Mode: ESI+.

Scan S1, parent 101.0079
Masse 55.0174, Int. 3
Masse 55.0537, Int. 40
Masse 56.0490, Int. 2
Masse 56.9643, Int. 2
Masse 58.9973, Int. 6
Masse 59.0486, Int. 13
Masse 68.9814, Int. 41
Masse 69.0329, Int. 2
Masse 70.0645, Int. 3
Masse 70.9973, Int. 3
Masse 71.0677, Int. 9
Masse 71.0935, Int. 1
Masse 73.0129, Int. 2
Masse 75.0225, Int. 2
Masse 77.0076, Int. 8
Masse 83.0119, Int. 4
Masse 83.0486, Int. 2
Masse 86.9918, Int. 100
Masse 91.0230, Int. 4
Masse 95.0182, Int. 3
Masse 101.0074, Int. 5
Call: Likely magnesium adduct ion: MgC2H5O3+. Elutes at 9.6 min.

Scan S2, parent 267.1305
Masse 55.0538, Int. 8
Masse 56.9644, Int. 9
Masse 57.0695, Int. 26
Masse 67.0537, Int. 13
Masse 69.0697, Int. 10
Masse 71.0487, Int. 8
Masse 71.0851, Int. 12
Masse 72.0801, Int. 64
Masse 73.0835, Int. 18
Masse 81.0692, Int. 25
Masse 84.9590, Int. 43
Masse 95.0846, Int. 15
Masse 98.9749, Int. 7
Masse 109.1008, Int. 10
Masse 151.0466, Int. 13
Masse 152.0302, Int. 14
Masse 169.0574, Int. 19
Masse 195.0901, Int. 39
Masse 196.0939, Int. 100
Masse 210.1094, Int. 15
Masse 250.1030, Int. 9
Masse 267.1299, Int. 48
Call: Tentative composition C11H20N2NaO4+. This ion alone may not settle the call. Elutes at 9.6 min.
Assigned peaks: 267.1299 C11H20N2NaO4+ (precursor); 250.1030 C11H17NNaO4+ (NH3 lost); 210.1094 C9H17NNaO3+ (C2H3NO lost); 169.0574 C5H10N2NaO3+ (C6H10O lost); 152.0302 C5H7NNaO3+; 151.0466 C5H8N2NaO2+; 109.1008 C8H13+; 95.0846 C7H11+; 81.0692 C6H9+; 72.0801 C4H10N+; 71.0851 C5H11+; 71.0487 C4H7O+; 69.0697 C5H9+; 67.0537 C5H7+; 57.0695 C4H9+; 55.0538 C4H7+

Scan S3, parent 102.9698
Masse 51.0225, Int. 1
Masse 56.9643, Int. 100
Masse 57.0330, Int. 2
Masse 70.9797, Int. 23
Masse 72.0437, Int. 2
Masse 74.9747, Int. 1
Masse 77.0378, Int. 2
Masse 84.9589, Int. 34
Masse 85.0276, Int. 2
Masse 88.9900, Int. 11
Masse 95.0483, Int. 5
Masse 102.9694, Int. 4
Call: Likely calcium adduct ion: CaCH3O3+. Elutes at 9.6 min.

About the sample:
Species: Homo sapiens
Instrument: Orbitrap Fusion Lumos
Run details: extract: cold ethanol protein precipitation; material: plasma (NIST RM 8231 suite); group: suite 1 material A; method: C18 HSS T3, positive mode
Project: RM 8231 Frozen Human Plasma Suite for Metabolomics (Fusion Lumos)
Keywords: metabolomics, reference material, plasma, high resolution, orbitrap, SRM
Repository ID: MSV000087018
